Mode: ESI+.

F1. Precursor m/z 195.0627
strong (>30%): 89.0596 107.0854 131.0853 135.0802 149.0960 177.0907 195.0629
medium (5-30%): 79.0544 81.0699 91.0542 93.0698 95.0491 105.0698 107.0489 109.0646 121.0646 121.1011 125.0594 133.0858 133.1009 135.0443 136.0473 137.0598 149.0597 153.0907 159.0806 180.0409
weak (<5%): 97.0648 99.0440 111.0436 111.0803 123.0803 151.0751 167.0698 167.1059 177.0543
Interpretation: Fragment formulas: 135.0443 C8H7O2+, 121.0646 C8H9O+, 107.0489 C7H7O+, 93.0698 C7H9+, 89.0596 C4H9O2+, 79.0544 C6H7+. Best ion formula, uncertain: C8H12NaO4+. tR 1.2 min.

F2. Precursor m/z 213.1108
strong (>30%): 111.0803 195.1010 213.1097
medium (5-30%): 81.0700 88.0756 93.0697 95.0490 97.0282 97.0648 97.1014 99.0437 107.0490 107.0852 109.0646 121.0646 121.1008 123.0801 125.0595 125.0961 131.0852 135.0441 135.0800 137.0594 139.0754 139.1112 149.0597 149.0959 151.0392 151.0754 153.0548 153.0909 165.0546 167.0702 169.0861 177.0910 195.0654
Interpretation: Candidate ion formulas, none certain: C11H17O4+ (score 0.89, explains 100%). Neutral losses: H2O to 195.1010, C2H6O to 167.0702, C2H4O2 to 153.0909, CH2O2 + H2O to 149.0959. Small ions: 111.0803 C7H11O+, 107.0852 C8H11+, 93.0697 C7H9+. tR 1.2 min.

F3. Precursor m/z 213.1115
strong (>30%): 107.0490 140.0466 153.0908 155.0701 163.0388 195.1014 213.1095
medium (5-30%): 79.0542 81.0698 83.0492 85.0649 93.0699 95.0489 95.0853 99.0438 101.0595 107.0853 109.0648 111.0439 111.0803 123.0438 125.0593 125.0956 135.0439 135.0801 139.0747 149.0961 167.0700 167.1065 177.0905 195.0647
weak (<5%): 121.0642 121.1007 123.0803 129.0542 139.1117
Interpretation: Neutral losses: H2O to 195.1014, C2H6O to 167.0700, C2H4O2 to 153.0908, CH2O2 + H2O to 149.0961. Small ions: 155.0701 C8H11O3+, 149.0961 C10H13O+, 93.0699 C7H9+. tR 1.8 min.

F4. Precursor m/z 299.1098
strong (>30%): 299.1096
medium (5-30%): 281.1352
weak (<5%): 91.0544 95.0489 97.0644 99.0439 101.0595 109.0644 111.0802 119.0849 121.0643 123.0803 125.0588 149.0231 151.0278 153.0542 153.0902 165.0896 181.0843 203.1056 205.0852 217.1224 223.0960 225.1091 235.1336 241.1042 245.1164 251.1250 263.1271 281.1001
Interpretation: Best ion formula, uncertain: C12H20NaO7+. The call may need more than this one scan. tR 2.0 min.

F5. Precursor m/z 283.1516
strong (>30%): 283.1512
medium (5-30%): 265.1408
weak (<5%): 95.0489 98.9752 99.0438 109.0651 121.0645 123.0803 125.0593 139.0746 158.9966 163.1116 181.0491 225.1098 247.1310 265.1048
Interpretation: Ion formula C13H24NaO5+; adduct and structure open. A better scan would help confirm this. tR 1.6 min.

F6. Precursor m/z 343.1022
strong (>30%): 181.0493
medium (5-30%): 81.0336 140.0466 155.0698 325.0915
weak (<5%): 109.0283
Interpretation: Assigned ions: 325.0915 C15H17O8+, 181.0493 C9H9O4+, 155.0698 C8H11O3+, 81.0336 C5H5O+. Tentatively COc1cc(C(=O)OCC2OC(O)C(O)C(O)C2O)cc(OC)c1O or a related isomer (C15H20O10, [M+H-H2O]+). tR 1.7 min.
Chance of each structure for C15H20O10 [M+H-H2O]+: 59% COc1cc(C(=O)OCC2OC(O)C(O)C(O)C2O)cc(OC)c1O; 5% Benzoic acid + 1O, 2MeO, O-Hex, COc1cc(C(=O)OC2OC(CO)C(O)C(O)C2O)cc(OC)c1O; 36% other

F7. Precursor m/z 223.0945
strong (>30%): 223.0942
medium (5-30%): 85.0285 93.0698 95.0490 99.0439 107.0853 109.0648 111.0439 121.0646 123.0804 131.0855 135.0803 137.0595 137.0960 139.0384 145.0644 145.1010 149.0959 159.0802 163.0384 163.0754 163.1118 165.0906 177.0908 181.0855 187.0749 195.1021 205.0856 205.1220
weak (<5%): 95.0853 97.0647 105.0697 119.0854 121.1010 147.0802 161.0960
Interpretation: C10H16NaO4+; most likely C10H16O4 as [M+Na]+. No structure assigned. A better scan would help confirm this. tR 1.9 min.

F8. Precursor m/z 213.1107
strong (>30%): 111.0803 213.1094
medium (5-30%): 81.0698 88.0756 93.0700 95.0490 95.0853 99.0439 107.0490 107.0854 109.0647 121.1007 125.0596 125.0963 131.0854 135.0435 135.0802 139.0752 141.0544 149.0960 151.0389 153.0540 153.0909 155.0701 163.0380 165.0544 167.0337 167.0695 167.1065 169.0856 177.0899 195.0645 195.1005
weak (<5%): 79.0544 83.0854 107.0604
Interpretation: Neutral losses: H2O to 195.1005, C2H6O to 167.0695, C2H4O2 to 153.0909, CH2O2 + H2O to 149.0960. Small ions: 149.0960 C10H13O+, 125.0596 C7H9O2+, 95.0490 C6H7O+. tR 1.4 min.

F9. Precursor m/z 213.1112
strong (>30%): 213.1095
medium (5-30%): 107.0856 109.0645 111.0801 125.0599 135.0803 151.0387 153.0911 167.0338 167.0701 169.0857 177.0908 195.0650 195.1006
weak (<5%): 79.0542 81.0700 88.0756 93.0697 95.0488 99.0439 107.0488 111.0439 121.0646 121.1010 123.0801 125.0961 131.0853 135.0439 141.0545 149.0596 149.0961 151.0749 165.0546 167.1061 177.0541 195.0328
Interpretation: Neutral losses: H2O to 195.1006, 2 H2O to 177.0908, C2H6O to 167.0701, C2H4O2 to 153.0911. Small ions: 125.0599 C7H9O2+, 107.0856 C8H11+, 93.0697 C7H9+. tR 1.3 min.

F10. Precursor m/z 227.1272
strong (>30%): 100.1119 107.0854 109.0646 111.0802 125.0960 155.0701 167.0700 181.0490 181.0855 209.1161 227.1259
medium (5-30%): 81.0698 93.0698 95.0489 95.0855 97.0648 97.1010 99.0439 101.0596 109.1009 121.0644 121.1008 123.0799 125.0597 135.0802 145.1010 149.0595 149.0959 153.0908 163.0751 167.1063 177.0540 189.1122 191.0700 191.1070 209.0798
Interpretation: Neutral losses: H2O to 209.1161, C2H6O to 181.0855, C2H4O2 to 167.1063, C6H10O4 to 81.0698. Small ions: 155.0701 C8H11O3+, 107.0854 C8H11+, 97.1010 C7H13+. tR 1.6 min.

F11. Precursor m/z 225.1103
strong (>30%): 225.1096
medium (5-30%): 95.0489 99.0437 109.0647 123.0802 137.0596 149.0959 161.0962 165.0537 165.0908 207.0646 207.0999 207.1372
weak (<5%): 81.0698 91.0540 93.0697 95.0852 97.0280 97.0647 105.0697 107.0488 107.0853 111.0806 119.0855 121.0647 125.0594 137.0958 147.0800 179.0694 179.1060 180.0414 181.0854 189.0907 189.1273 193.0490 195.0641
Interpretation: Best ion formula, uncertain: C10H18NaO4+. Another ion of the same compound would help confirm this. tR 1.2 min.

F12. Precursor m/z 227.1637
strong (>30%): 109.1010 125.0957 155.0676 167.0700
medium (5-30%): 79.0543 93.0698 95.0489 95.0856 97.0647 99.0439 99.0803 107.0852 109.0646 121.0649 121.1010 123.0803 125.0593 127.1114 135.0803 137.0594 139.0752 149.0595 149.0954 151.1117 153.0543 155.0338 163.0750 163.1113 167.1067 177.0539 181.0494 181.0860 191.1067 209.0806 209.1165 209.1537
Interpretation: C13H23O3+; most likely C13H22O3 as [M+H]+. No structure assigned. tR 2.0 min.

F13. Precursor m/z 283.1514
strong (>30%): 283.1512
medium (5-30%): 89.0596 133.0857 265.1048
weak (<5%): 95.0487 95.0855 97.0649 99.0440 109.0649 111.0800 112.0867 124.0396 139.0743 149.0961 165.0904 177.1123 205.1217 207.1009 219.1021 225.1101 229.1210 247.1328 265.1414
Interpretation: Best ion formula, uncertain: C13H24NaO5+. A better scan would help confirm this. tR 1.9 min.

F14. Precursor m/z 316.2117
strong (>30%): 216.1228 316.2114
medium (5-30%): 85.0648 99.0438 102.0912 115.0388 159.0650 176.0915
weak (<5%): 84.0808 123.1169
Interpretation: Peaks explained: 216.1228 C10H18NO4+, 176.0915 C7H14NO4+, 159.0650 C7H11O4+. [M+H]+ of C16H29NO5; best candidate, uncertain: COC(=O)CCC(=O)OCCN1C(C)(C)CC(O)CC1(C)C. tR 1.4 min.
Chance of each structure for C16H29NO5 [M+H]+: 66% COC(=O)CCC(=O)OCCN1C(C)(C)CC(O)CC1(C)C; 6% C=C(CC(=O)OC)OOCCN1C(C)(C)CC(O)CC1(C)C; 3% COC(=O)CCC(=O)OCCN1C(C)(C)CCC(O)C1(C)C; 25% other

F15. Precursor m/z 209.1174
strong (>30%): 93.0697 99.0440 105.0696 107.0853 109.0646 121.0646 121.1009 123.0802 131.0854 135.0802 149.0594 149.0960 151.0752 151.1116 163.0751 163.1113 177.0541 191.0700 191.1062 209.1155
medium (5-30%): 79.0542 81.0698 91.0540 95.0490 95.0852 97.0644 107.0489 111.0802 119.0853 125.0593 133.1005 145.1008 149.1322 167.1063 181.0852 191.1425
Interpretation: Ion formula C12H17O3+; adduct and structure open. A better scan would help confirm this. tR 1.2 min.

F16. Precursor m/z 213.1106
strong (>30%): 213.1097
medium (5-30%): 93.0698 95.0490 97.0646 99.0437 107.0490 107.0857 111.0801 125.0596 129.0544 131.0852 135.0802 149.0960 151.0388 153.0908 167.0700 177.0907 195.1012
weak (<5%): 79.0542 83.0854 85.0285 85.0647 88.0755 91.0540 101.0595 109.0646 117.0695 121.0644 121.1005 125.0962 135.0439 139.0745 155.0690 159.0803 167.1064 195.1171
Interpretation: Neutral losses: H2O to 195.1012, 2 H2O to 177.0907, C2H6O to 167.0700, C2H4O2 to 153.0908. Small ions: 149.0960 C10H13O+, 125.0596 C7H9O2+, 107.0857 C8H11+. tR 1.6 min.

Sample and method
Species named by the depositors: Homo sapiens
Mass spectrometer: Q Exactive
Study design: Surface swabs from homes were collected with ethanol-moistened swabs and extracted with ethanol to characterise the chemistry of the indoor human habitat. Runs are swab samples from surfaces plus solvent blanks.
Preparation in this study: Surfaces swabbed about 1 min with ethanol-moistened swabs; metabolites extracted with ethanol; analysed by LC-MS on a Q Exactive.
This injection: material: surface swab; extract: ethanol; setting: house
Dataset: Homechem LCMS data
